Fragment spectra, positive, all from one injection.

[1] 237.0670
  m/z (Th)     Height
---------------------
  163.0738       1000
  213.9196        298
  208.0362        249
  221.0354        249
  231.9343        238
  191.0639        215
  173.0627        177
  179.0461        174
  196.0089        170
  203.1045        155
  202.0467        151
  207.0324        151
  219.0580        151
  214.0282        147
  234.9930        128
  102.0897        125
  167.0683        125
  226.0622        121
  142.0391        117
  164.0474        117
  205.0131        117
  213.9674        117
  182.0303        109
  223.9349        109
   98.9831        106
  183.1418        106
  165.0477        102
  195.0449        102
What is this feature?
Tentative formulas, best first: C11H13N2O2S+ (score 0.27, explains 44%). RT = 59 s

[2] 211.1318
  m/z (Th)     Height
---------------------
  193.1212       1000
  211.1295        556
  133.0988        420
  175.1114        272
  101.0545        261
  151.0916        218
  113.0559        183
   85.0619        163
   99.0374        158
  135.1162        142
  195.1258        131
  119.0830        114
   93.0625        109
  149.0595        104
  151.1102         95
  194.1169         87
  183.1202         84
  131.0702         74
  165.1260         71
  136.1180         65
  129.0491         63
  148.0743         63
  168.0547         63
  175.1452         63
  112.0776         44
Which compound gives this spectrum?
The ion is C12H19O3+. RT = 375 s

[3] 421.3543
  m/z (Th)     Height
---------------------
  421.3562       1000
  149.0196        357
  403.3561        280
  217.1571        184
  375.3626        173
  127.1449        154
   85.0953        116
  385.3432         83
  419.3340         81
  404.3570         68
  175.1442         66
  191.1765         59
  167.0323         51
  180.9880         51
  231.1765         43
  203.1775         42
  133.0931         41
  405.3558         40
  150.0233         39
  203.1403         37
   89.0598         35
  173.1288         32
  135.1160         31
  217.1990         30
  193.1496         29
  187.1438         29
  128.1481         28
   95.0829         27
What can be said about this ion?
Small ions: 89.0598 C4H9O2+. RT = 368 s

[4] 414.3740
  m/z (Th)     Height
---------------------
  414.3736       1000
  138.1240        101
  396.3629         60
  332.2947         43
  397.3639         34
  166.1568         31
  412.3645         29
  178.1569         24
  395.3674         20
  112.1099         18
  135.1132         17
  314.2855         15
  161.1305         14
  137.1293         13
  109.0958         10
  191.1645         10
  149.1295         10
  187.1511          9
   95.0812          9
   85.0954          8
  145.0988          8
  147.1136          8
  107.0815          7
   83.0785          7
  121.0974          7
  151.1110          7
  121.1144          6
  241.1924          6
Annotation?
Ion formula probably C28H48NO+. RT = 398 s

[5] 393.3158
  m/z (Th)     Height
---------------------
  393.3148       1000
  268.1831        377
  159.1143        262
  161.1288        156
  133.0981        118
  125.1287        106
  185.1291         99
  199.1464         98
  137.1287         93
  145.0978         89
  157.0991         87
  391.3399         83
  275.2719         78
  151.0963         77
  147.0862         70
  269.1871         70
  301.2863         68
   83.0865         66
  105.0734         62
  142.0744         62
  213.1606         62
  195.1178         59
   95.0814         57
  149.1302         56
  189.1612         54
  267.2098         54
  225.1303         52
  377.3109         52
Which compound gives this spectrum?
Ion formula probably C28H41O+. The call may need more than this one scan. RT = 386 s

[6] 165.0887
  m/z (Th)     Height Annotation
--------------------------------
  123.0760       1000 C6H12NaO+ (C2H2O lost)
  165.0851        300
  150.0712        102
   95.0430         84
  162.0718         81
  107.0826         77
  147.0457         77
  123.0381         68
  142.9983         59
  155.0120         59
What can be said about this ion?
Ion formula probably C8H14NaO2+. RT = 122 s.
Candidates for C8H14O2 [M+Na]+, with the chance of each: gamma-Octanolactone, CCCCC1CCC(=O)O1: 35%; other: 65%

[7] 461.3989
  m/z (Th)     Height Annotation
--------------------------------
  443.3879       1000 C30H51O2+ (H2O lost)
  444.3901        236
  425.3773        206 C30H49O+ (2 H2O lost)
  109.0969        190
  149.1304        188  C11H17+
  423.3249        174
  155.1039        148
  123.1129        147
  375.3280        127 C25H43O2+ (C5H10O lost)
  135.1124        122
  127.1067        106
  445.3683        102 C29H49O3+ (CH4 lost)
  147.1147         99  C11H15+
  183.1360         98 C11H19O2+
  203.1766         98  C15H23+
  426.3860         93
  211.1686         88 C13H23O2+
  133.0955         84
  137.1291         79
  125.0921         78
  407.3672         78 C30H47+ (3 H2O lost)
   81.0647         77
  401.3413         77 C27H45O2+ (C3H8O lost)
  357.3153         75 C25H41O+
  145.0987         73
  217.1924         67  C16H25+
  163.1446         66
  167.1389         66
Best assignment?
C30H53O3+; most likely C30H52O3 as [M+H]+. No structure assigned. RT = 361 s

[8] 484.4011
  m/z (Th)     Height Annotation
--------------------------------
  484.4001       1000 precursor
  466.3895        928 C28H52NO4+ (H2O lost)
  467.3937        308
  481.3850        101
  350.3040         69 C22H40NO2+
  368.3133         66 C22H42NO3+
  468.3970         63
  464.3732         62
  111.0758         52
  163.1052         44
  348.2931         43
  135.1156         42  C10H15+
  181.1218         40 C11H17O2+
  417.3452         39
  145.0981         38
  121.0964         37
  482.3827         37
  392.3193         34
  369.3222         29
  448.3944         26
  463.3820         26
  155.1021         25
  133.0847         22
  253.2174         22
  482.3431         22
   84.0397         21
  183.1338         21
  482.2779         21
Identity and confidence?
Ion formula probably C28H54NO5+. RT = 352 s

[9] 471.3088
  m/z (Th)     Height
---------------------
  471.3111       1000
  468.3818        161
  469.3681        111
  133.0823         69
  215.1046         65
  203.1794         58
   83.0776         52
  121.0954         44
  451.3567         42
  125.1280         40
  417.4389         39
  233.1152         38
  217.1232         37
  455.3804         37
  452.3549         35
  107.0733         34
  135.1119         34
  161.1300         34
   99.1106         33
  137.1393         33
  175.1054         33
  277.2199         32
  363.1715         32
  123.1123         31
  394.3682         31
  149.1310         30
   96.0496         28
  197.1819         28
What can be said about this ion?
Small ions: 121.0954 C4H13N2O2+. RT = 370 s

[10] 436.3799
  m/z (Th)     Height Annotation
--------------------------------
  436.3795       1000 precursor
  406.3682        225 C26H48NO2+ (CH2O lost)
  418.3669        111 C27H48NO2+ (H2O lost)
  421.3575         75
  388.3589         72 C26H46NO+ (CH4O2 lost)
  280.2619         68 C18H34NO+
  262.2550         55
  389.3620         49
  154.1204         48 C9H16NO+
  156.1338         43
  434.3353         34
  187.1509         29
  275.2025         28
  422.3503         28
  173.1343         27
  400.3569         27 C27H46NO+ (2 H2O lost)
  250.2507         27 C17H32N+
  419.3708         26
  163.1425         26
  220.1786         25
  407.3660         25
  417.3726         23
  161.1270         23
  420.3242         23
  147.1169         23  C11H15+
  208.1672         23 C13H22NO+
  213.1610         22  C16H21+
  171.1155         21  C13H15+
What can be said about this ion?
Ion formula probably C27H50NO3+. RT = 357 s

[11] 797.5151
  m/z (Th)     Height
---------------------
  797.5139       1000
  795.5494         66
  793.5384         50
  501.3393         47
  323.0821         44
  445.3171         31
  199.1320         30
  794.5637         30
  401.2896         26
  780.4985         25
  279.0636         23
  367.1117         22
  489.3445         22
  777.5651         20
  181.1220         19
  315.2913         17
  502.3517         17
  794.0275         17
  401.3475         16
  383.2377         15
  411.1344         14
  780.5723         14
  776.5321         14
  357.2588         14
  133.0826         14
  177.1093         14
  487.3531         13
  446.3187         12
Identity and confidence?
Ion formula probably C45H75NaO8P+. This ion alone may not settle the call. RT = 363 s

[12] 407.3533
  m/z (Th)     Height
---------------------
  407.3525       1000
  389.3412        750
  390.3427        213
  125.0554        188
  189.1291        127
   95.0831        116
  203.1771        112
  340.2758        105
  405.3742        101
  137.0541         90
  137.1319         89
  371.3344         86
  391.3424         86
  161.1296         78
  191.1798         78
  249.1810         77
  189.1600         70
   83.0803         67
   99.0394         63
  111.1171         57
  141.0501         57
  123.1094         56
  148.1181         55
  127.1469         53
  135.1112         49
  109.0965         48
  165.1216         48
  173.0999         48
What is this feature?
Ion formula probably C26H47O3+. RT = 383 s

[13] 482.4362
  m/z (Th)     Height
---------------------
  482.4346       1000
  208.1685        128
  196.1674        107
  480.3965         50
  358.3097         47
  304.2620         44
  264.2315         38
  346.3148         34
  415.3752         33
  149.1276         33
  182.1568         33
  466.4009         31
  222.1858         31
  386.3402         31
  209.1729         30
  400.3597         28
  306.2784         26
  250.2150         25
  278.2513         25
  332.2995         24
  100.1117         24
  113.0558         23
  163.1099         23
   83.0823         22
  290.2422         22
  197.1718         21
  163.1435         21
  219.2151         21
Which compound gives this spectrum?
Small ions: 100.1117 C6H14N+. RT = 387 s

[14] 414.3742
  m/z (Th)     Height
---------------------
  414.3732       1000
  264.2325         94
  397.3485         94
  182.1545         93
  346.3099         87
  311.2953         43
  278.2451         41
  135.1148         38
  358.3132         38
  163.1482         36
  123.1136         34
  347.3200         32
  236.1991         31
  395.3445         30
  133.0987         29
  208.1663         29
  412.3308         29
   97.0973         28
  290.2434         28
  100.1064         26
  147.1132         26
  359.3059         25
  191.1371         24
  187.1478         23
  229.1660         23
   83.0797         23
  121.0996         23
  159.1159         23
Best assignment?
Tentative formulas, best first: C28H48NO+ (score 0.77, explains 53%). If right, neutral C28H47NO, [M+H]+. If C28H48NO+: fragment formulas: 397.3485 C28H45O+, 346.3099 C23H40NO+, 278.2451 C18H32NO+, 264.2325 C17H30NO+, 236.1991 C15H26NO+, 187.1478 C14H19+, 182.1545 C11H20NO+, 163.1482 C12H19+, 159.1159 C12H15+, 135.1148 C10H15+, 121.0996 C9H13+. Mass differences fit NH3 to 397.3485, C4H8 to 358.3132, C5H8 to 346.3099. RT = 351 s

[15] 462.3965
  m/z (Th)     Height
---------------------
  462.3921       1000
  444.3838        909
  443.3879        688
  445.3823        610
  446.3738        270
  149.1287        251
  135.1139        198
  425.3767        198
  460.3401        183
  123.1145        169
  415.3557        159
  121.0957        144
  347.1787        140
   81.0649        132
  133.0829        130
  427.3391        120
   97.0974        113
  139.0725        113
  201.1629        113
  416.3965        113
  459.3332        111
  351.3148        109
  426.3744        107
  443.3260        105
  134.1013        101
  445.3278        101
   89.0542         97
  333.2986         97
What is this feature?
Ion formula probably C29H52NO3+. Much of the strong signal is not assigned to this ion. RT = 358 s

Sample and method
Source: Homo sapiens
Mass spectrometer: maXis
Clinical group: healthy
Material: skin
Data set: DrugMetabolism
